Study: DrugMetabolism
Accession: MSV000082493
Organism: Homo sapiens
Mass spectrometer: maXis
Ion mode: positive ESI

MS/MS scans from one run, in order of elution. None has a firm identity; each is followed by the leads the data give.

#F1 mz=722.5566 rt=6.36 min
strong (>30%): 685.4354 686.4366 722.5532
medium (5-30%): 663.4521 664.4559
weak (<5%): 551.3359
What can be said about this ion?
Best ion formula, uncertain: C40H77NNaO8+. This ion alone may not settle the call. Some main peaks are unassigned, so the spectrum may be mixed.

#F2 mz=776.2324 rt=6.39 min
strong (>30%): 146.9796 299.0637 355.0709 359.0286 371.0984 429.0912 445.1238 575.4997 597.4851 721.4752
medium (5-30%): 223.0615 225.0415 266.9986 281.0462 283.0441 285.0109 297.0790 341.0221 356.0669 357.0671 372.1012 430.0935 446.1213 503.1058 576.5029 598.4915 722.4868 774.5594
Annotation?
Likely siloxane background ion. This scan alone may not settle the call.

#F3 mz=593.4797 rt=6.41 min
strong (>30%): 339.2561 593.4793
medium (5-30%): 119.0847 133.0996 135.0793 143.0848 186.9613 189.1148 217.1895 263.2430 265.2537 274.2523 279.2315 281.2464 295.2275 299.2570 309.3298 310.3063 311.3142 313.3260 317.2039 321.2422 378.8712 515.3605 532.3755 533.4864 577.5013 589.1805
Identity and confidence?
Best ion formula, uncertain: C36H65O6+. This spectrum alone may not be enough to confirm it.
